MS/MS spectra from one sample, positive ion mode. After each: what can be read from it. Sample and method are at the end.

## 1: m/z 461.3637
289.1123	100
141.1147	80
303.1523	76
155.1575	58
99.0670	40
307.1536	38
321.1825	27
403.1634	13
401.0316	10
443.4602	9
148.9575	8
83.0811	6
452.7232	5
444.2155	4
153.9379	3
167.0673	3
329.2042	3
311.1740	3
Best ion formula, uncertain: C29H49O4+. This ion alone may not settle the call. Much of the strong signal is not assigned to this ion. It comes off at 29.4 min.

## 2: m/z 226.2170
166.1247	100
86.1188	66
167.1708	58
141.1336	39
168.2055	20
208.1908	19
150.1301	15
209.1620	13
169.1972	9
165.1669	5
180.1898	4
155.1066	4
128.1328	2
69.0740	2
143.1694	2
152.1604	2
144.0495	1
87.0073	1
Best ion formula, uncertain: C14H28NO+. This scan alone may not settle the call. It comes off at 31.6 min.

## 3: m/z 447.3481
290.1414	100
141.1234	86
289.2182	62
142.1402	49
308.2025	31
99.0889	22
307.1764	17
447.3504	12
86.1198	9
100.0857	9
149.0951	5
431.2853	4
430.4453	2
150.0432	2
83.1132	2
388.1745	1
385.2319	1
Best ion formula, uncertain: C28H47O4+. Much of the strong signal is not assigned to this ion. It comes off at 29.7 min.

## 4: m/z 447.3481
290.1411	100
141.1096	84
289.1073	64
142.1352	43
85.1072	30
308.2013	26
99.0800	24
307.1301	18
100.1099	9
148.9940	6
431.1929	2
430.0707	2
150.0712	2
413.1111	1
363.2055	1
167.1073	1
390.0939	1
Best ion formula, uncertain: C28H47O4+. Much of the strong signal is not assigned to this ion. It comes off at 31.0 min.

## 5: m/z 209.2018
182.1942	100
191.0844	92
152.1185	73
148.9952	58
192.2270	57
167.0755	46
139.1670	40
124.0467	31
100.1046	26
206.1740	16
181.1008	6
Best ion formula, uncertain: C13H25N2+. This scan alone may not settle the call. It comes off at 28.8 min.

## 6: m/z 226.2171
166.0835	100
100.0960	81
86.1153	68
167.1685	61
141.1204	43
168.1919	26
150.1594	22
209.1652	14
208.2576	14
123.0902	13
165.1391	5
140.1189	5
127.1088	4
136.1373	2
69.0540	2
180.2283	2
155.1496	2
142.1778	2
No confident formula. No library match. It comes off at 29.7 min.

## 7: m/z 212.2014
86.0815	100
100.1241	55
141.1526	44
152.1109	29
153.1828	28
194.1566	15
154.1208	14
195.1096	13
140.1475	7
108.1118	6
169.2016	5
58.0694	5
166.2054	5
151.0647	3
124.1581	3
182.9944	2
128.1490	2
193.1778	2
Best ion formula, uncertain: C13H26NO+. This scan alone may not settle the call. It comes off at 30.3 min.

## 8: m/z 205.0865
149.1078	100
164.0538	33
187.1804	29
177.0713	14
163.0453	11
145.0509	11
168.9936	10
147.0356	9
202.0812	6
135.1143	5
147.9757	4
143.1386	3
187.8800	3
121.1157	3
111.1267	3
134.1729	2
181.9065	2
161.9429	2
Best ion formula, uncertain: C12H13O3+. This scan alone may not settle the call. Much of the strong signal is not assigned to this ion. It comes off at 30.1 min.

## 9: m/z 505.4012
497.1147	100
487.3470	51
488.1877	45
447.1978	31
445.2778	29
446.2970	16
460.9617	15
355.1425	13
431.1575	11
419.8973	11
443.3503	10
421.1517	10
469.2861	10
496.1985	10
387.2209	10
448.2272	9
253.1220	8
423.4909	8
Best ion formula, uncertain: C30H53N2O4+. This scan alone may not settle the call. It comes off at 29.9 min.

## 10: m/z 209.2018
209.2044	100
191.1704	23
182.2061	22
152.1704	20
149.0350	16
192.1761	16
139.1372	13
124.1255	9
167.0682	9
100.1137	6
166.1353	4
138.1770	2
Likely siloxane background ion. This scan alone may not settle the call. It comes off at 31.0 min.

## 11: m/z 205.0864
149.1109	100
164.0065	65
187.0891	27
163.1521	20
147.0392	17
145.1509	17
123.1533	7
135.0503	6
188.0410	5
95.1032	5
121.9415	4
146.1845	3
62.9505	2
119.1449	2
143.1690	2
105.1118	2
Best ion formula, uncertain: C12H13O3+. This scan alone may not settle the call. Much of the strong signal is not assigned to this ion. It comes off at 31.6 min.

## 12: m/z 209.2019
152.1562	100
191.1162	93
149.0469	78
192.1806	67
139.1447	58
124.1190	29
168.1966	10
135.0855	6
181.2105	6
Best ion formula, uncertain: C13H25N2+. This scan alone may not settle the call. It comes off at 29.6 min.

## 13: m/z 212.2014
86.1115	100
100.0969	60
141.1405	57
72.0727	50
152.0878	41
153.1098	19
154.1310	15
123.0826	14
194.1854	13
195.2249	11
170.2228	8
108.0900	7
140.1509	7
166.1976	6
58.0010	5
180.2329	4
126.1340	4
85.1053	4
Best ion formula, uncertain: C13H26NO+. This scan alone may not settle the call. Much of the strong signal is not assigned to this ion. It comes off at 31.1 min.

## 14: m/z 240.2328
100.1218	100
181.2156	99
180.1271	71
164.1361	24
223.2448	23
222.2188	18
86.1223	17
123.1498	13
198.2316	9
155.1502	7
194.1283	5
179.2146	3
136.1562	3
Best ion formula, uncertain: C15H30NO+. This scan alone may not settle the call. It comes off at 31.1 min.

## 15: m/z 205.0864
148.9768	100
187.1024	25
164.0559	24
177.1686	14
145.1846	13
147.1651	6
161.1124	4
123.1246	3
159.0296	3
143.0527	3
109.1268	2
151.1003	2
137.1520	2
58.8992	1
Ion formula C12H13O3+; adduct and structure open. This scan alone may not settle the call. Much of the strong signal is not assigned to this ion. It comes off at 31.0 min.

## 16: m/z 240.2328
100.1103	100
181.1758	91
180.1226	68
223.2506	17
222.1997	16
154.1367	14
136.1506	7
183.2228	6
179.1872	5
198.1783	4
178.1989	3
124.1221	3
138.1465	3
Best ion formula, uncertain: C15H30NO+. This scan alone may not settle the call. It comes off at 30.3 min.

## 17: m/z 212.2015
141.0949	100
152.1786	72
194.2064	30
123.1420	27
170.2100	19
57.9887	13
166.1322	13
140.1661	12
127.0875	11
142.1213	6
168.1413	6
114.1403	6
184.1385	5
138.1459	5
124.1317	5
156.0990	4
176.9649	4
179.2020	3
Best ion formula, uncertain: C13H26NO+. This scan alone may not settle the call. It comes off at 29.9 min.

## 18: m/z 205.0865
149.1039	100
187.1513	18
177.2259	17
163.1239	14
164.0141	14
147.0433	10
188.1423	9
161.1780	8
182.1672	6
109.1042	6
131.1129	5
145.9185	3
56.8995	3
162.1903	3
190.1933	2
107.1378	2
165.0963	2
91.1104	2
Best ion formula, uncertain: C12H13O3+. This scan alone may not settle the call. Much of the strong signal is not assigned to this ion. It comes off at 29.3 min.

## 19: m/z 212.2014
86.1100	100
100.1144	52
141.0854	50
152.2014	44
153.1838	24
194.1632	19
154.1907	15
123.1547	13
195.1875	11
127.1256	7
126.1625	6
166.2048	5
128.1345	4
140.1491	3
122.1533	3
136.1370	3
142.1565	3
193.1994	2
Best ion formula, uncertain: C13H26NO+. It comes off at 29.3 min.

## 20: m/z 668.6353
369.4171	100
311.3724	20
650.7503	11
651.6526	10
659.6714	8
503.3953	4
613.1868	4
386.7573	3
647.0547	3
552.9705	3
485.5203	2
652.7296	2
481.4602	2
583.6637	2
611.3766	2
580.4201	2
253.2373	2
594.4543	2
Ion formula C45H82NO2+; adduct and structure open. This scan alone may not settle the call. Much of the strong signal is not assigned to this ion. It comes off at 29.0 min.

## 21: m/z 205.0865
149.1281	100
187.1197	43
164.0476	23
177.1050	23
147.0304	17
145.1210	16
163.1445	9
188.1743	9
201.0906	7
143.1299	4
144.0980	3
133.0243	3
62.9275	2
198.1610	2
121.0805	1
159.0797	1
Best ion formula, uncertain: C12H13O3+. Much of the strong signal is not assigned to this ion. It comes off at 30.5 min.

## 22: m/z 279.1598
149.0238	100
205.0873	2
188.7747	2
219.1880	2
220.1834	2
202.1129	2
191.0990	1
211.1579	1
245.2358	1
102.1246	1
Tentatively Dibutyl phthalate, CCCCOC(=O)c1ccccc1C(=O)OCCCC or a related isomer (C16H22O4, [M+H]+). Likely class: Benzene and substituted derivatives. It comes off at 31.5 min.
Possible structures for C16H22O4 [M+H]+ (probability): Dibutyl phthalate, CCCCOC(=O)c1ccccc1C(=O)OCCCC 0.53; Diisobutyl phthalate, CC(C)COC(=O)c1ccccc1C(=O)OCC(C)C 0.06; Octyl hydrogen phthalate, CCCCCCCCOC(=O)c1ccccc1C(=O)O 0.05; other 0.36
Peak assignments: 149.0238 C8H5O3+

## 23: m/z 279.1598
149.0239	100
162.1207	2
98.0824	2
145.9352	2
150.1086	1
Ion C16H23O4+, likely [M+H]+ of C16H22O4; structure open. Likely class: Benzene and substituted derivatives. It comes off at 29.2 min.
Possible structures for C16H22O4 [M+H]+ (probability): Dibutyl phthalate, CCCCOC(=O)c1ccccc1C(=O)OCCCC 0.30; Diisobutyl phthalate, CC(C)COC(=O)c1ccccc1C(=O)OCC(C)C 0.07; Octyl hydrogen phthalate, CCCCCCCCOC(=O)c1ccccc1C(=O)O 0.07; other 0.56
Peak assignments: 149.0239 C8H5O3+

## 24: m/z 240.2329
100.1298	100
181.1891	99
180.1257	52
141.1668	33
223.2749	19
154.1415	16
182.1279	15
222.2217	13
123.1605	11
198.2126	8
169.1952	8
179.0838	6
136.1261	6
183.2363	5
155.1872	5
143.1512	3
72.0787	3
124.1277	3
Precursor loses H2O to 222.2217. Low-mass fragments fit 169.1952 C12H25+. No confident formula. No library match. It comes off at 30.0 min.

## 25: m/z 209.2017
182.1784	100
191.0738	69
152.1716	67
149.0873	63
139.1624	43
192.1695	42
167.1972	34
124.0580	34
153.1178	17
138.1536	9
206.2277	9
Best ion formula, uncertain: C13H25N2+. It comes off at 29.2 min.

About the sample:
Mass spectrometer: LTQ Velos ETD
Study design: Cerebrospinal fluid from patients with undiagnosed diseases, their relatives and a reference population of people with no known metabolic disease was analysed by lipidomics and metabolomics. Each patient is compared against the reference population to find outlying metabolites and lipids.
Method: LC-MS/MS lipidomics, positive mode
Run type: pooled QC
Title: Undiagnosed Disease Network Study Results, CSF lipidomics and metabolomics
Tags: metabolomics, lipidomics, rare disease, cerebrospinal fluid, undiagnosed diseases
